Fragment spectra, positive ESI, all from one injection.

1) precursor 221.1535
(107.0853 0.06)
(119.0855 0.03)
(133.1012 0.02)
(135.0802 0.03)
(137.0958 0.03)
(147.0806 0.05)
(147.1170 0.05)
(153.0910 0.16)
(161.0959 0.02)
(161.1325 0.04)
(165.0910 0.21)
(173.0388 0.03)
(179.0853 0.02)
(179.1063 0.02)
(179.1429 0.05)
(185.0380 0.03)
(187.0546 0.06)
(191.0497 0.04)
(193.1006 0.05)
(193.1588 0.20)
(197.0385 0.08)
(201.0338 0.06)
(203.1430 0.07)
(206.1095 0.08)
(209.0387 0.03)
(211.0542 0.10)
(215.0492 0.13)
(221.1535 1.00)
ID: C14H21O2+; most likely C14H20O2 as [M+H]+. No structure assigned. Confidence 0.87. Retention time: 1135 s.
Annotated peaks: m/z 107.0853 C8H11+; m/z 119.0855 C9H11+; m/z 133.1012 C10H13+ (C4H8O2 lost); m/z 135.0802 C9H11O+ (C5H10O lost); m/z 137.0958 C9H13O+ (C5H8O lost); m/z 147.0806 C10H11O+ (C4H10O lost); m/z 147.1170 C11H15+ (C3H6O2 lost); m/z 153.0910 C9H13O2+ (C5H8 lost); m/z 161.0959 C11H13O+ (C3H8O lost); m/z 161.1325 C12H17+ (C2H4O2 lost); m/z 165.0910 C10H13O2+ (C4H8 lost); m/z 179.1063 C11H15O2+ (C3H6 lost); m/z 179.1429 C12H19O+ (C2H2O lost); m/z 193.1588 C13H21O+ (CO lost); m/z 203.1430 C14H19O+ (H2O lost); m/z 221.1535 C14H21O2+ (precursor)

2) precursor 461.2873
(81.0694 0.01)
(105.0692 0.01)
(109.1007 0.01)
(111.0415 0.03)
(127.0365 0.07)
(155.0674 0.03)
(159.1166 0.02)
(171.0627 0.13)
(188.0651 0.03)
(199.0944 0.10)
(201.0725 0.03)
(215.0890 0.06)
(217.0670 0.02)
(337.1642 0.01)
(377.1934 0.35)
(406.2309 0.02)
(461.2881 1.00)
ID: Best ion formula, uncertain: C25H42NaO6+. Confidence 0.58. Retention time: 1139 s.
Annotated peaks: m/z 81.0694 C6H9+; m/z 105.0692 C8H9+; m/z 109.1007 C8H13+; m/z 111.0415 C4H8NaO2+; m/z 127.0365 C4H8NaO3+; m/z 155.0674 C6H12NaO3+; m/z 159.1166 C12H15+; m/z 171.0627 C6H12NaO4+; m/z 199.0944 C8H16NaO4+; m/z 201.0725 C7H14NaO5+; m/z 215.0890 C8H16NaO5+; m/z 377.1934 C19H30NaO6+ (C6H12 lost); m/z 461.2881 C25H42NaO6+ (precursor)

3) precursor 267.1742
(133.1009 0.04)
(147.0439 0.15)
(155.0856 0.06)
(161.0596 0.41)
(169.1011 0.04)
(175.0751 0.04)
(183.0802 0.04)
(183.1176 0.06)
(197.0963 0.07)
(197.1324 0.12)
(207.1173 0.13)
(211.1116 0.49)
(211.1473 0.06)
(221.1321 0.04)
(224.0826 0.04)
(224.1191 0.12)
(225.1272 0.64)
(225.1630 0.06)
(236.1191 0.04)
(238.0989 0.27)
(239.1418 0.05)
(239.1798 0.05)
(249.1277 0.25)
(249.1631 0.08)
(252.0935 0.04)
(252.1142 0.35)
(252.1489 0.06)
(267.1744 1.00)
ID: The ion is C19H23O+. This scan alone may not settle the call. Confidence 0.98. Retention time: 1172 s.
Annotated peaks: m/z 133.1009 C10H13+; m/z 155.0856 C12H11+; m/z 169.1011 C13H13+ (C6H10O lost); m/z 183.0802 C13H11O+ (C6H12 lost); m/z 183.1176 C14H15+ (C5H8O lost); m/z 197.0963 C14H13O+ (C5H10 lost); m/z 197.1324 C15H17+ (C4H6O lost); m/z 207.1173 C16H15+ (C3H8O lost); m/z 211.1116 C15H15O+ (C4H8 lost); m/z 211.1473 C16H19+ (C3H4O lost); m/z 221.1321 C17H17+ (C2H6O lost); m/z 224.1191 C16H16O+•; m/z 225.1272 C16H17O+ (C3H6 lost); m/z 225.1630 C17H21+ (C2H2O lost); m/z 239.1418 C17H19O+ (C2H4 lost); m/z 239.1798 C18H23+ (CO lost); m/z 249.1631 C19H21+ (H2O lost); m/z 267.1744 C19H23O+ (precursor)

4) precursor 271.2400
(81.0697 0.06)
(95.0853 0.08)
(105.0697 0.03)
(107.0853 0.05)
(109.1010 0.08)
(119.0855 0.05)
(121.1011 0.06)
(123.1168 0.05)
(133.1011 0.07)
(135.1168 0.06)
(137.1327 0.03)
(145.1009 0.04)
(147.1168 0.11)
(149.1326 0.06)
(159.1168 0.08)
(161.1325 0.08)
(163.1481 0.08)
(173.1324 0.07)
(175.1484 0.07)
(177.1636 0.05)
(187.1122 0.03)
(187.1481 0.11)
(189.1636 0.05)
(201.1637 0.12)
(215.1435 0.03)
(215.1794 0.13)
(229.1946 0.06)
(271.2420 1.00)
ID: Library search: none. No formula scored well. Small ions: 173.1324 C13H17+, 163.1481 C12H19+, 149.1326 C11H17+, 145.1009 C11H13+, 137.1327 C10H17+, 135.1168 C10H15+, 133.1011 C10H13+, 123.1168 C9H15+, 121.1011 C9H13+, 119.0855 C9H11+, 109.1010 C8H13+, 107.0853 C8H11+, 105.0697 C8H9+, 95.0853 C7H11+, 81.0697 C6H9+. Retention time: 1188 s.

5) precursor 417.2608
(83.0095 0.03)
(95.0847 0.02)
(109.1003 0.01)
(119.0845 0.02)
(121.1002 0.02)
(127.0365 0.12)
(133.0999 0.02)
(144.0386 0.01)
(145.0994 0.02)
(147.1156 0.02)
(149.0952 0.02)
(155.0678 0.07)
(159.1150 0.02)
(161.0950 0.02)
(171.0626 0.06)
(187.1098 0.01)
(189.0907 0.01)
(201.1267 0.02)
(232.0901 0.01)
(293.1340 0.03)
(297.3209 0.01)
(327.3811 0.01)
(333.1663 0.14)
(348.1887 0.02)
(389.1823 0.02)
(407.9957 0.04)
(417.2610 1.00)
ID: Best ion formula, uncertain: C23H38NaO5+. Confidence 0.51. Retention time: 1141 s.
Annotated peaks: m/z 83.0095 C2H4NaO2+; m/z 95.0847 C7H11+; m/z 109.1003 C8H13+; m/z 119.0845 C9H11+; m/z 121.1002 C9H13+; m/z 127.0365 C4H8NaO3+; m/z 149.0952 C10H13O+; m/z 155.0678 C6H12NaO3+; m/z 161.0950 C11H13O+; m/z 171.0626 C6H12NaO4+; m/z 187.1098 C11H16NaO+; m/z 189.0907 C12H13O2+; m/z 201.1267 C14H17O+; m/z 333.1663 C17H26NaO5+ (C6H12 lost); m/z 417.2610 C23H38NaO5+ (precursor)

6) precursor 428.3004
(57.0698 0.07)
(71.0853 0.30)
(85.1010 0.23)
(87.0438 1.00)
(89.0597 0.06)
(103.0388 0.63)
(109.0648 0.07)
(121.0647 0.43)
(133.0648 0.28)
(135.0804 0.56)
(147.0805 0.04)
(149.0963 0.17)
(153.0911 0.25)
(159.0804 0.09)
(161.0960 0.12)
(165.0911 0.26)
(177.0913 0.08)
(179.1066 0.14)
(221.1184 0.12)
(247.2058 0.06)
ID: Tentatively 2-[2-[2-[2-(4-nonylphenoxy)ethoxy]ethoxy]ethoxy]acetic acid, CCCCCCCCCc1ccc(OCCOCCOCCOCC(=O)O)cc1 or a related isomer (C23H38O6, [M+NH4]+). Confidence 0.51. Retention time: 1170 s.
Annotated peaks: m/z 57.0698 C4H9+; m/z 71.0853 C5H11+; m/z 85.1010 C6H13+; m/z 87.0438 C4H7O2+; m/z 103.0388 C4H7O3+; m/z 109.0648 C7H9O+; m/z 121.0647 C8H9O+; m/z 133.0648 C9H9O+; m/z 135.0804 C9H11O+; m/z 147.0805 C10H11O+; m/z 149.0963 C10H13O+; m/z 153.0911 C9H13O2+; m/z 159.0804 C11H11O+; m/z 161.0960 C11H13O+; m/z 165.0911 C10H13O2+; m/z 177.0913 C11H13O2+; m/z 179.1066 C11H15O2+; m/z 247.2058 C17H27O+
Chance of each structure for C23H38O6 [M+NH4]+: 2-[2-[2-[2-(4-nonylphenoxy)ethoxy]ethoxy]ethoxy]acetic acid, CCCCCCCCCc1ccc(OCCOCCOCCOCC(=O)O)cc1 11%; CCC(C)CCC(CC)c1ccc(OCCOCCOCCOCC(=O)O)cc1 8%; other 81%

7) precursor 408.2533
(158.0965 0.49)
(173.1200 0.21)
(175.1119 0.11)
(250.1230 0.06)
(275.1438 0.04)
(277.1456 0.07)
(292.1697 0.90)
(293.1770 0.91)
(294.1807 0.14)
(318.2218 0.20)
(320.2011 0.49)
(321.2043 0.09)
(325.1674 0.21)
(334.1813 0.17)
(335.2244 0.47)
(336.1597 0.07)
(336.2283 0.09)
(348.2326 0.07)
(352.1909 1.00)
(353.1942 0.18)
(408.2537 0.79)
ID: C26H34NO3+; most likely C26H33NO3 as [M+H]+. No structure assigned. Confidence 0.87. Retention time: 1120 s.
Annotated peaks: m/z 158.0965 C11H12N+; m/z 173.1200 C12H15N+•; m/z 175.1119 C12H15O+; m/z 250.1230 C17H16NO+; m/z 292.1697 C20H22NO+; m/z 293.1770 C20H23NO+•; m/z 318.2218 C23H28N+ (C3H6O3 lost); m/z 320.2011 C22H26NO+ (C4H8O2 lost); m/z 325.1674 C20H23NO3+•; m/z 335.2244 C23H29NO+•; m/z 336.1597 C21H22NO3+ (C5H12 lost); m/z 348.2326 C24H30NO+ (C2H4O2 lost); m/z 352.1909 C22H26NO3+ (C4H8 lost); m/z 408.2537 C26H34NO3+ (precursor)

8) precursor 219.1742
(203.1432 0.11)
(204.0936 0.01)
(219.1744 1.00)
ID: The ion is C15H23O+. This scan alone may not settle the call. Confidence 0.97. Retention time: 1154 s.
Annotated peaks: m/z 203.1432 C14H19O+ (CH4 lost); m/z 219.1744 C15H23O+ (precursor)

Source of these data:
Source given for the study: environmental samples
MS platform: Q Exactive
Preparation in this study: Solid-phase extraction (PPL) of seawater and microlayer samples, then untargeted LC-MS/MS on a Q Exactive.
Extract: solid-phase extraction (PPL)
Setting: seaspray mesocosm
Material: dissolved organic matter
Study: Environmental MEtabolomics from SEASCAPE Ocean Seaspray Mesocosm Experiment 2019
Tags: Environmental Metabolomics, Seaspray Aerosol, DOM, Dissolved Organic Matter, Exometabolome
